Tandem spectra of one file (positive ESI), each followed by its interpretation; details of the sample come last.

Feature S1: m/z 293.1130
75.045, 6 <C3H7O2+>
83.050, 8 <C5H7O+>
85.029, 15 <C4H5O2+>
85.066, 3 <C5H9O+>
87.045, 7 <C4H7O2+>
95.050, 5 <C6H7O+>
97.029, 8 <C5H5O2+>
99.044, 8 <C5H7O2+>
101.060, 4 <C5H9O2+>
110.061, 5 <C6H8NO+>
111.044, 8 <C6H7O2+>
113.060, 4 <C6H9O2+>
116.071, 3 <C5H10NO2+>
124.076, 3 <C7H10NO+>
125.060, 3 <C7H9O2+>
129.055, 5 <C6H9O3+>
135.044, 3 <C8H7O2+>
137.060, 3 <C8H9O2+>
139.039, 3 <C7H7O3+>
159.080, 3 <C11H11O+>
176.107, 5 <C11H14NO+>
229.098, 3 <C13H13N2O2+>
230.081, 4 <C13H12NO3+>
231.113, 6 <C13H15N2O2+>
233.094, 8
247.109, 14 <C13H15N2O3+>
247.145, 10
249.123, 9 <C13H17N2O3+>
249.160, 4
257.093, 3 <C14H13N2O3+>
265.119, 3 <C13H17N2O4+>
275.067, 4
275.103, 23 <C14H15N2O4+>
275.139, 14
276.123, 3
293.115, 100 <C14H17N2O5+ (precursor)>
Annotation?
Tentative composition C14H17N2O5+. It comes off at 1.0 min.

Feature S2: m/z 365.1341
83.050, 9 <C5H7O+>
85.029, 6 <C4H5O2+>
95.050, 5 <C6H7O+>
98.060, 5 <C5H8NO+>
99.045, 8 <C5H7O2+>
110.061, 6 <C6H8NO+>
111.045, 9 <C6H7O2+>
124.076, 5 <C7H10NO+>
136.077, 8 <C8H10NO+>
137.060, 4 <C8H9O2+>
138.055, 8 <C7H8NO2+>
141.056, 4 <C7H9O3+>
147.081, 5 <C10H11O+>
161.060, 6 <C10H9O2+>
185.096, 5 <C13H13O+>
187.113, 7 <C13H15O+>
189.092, 5 <C12H13O2+>
199.077, 4 <C13H11O2+>
230.082, 6 <C13H12NO3+>
243.112, 5 <C11H17NO5+•>
255.102, 5 <C16H15O3+>
256.096, 6
258.113, 8 <C15H16NO3+>
284.087, 5
285.121, 6 <C13H19NO6+•>
301.076, 5
301.118, 13 <C16H17N2O4+>
303.134, 11 <C16H19N2O4+>
319.127, 16
329.112, 12
330.098, 5 <C17H16NO6+>
347.085, 9
347.124, 49 <C17H19N2O6+>
347.161, 6
348.116, 8
365.135, 100 <C17H21N2O7+ (precursor)>
Best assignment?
C17H21N2O7+; most likely C17H20N2O7 as [M+H]+. No structure assigned. It comes off at 1.2 min.

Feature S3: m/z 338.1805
82.066, 8 <C5H8N+>
83.050, 12 <C5H7O+>
84.045, 14 <C4H6NO+>
84.082, 7 <C5H10N+>
85.029, 16 <C4H5O2+>
86.061, 8 <C4H8NO+>
87.045, 18 <C4H7O2+>
88.076, 23 <C4H10NO+>
95.050, 6 <C6H7O+>
97.029, 9 <C5H5O2+>
98.061, 23 <C5H8NO+>
99.045, 11 <C5H7O2+>
100.076, 9 <C5H10NO+>
101.060, 8 <C5H9O2+>
102.055, 6 <C4H8NO2+>
110.061, 9 <C6H8NO+>
111.044, 11 <C6H7O2+>
112.076, 14 <C6H10NO+>
114.092, 10 <C6H12NO+>
116.071, 8 <C5H10NO2+>
118.086, 35 <C5H12NO2+>
126.055, 12 <C6H8NO2+>
127.039, 9 <C6H7O3+>
128.071, 16 <C6H10NO2+>
130.086, 7 <C6H12NO2+>
132.102, 8 <C6H14NO2+>
138.055, 7 <C7H8NO2+>
142.086, 17 <C7H12NO2+>
146.082, 7 <C6H12NO3+>
160.097, 100 <C7H14NO3+>
170.081, 7 <C8H12NO3+>
174.113, 34 <C8H16NO3+>
192.123, 6 <C8H18NO4+>
320.118, 12
320.175, 11
321.109, 10
Best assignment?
C14H28NO8+; most likely C14H27NO8 as [M+H]+. No structure assigned. It comes off at 0.9 min.

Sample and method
Source given for the study: environmental samples
Instrument: Q Exactive
Preparation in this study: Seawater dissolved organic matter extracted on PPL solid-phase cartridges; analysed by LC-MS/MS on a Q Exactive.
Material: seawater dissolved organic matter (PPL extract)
Extract: PPL solid phase extraction
Setting: coastal survey (MBHUI)
Project: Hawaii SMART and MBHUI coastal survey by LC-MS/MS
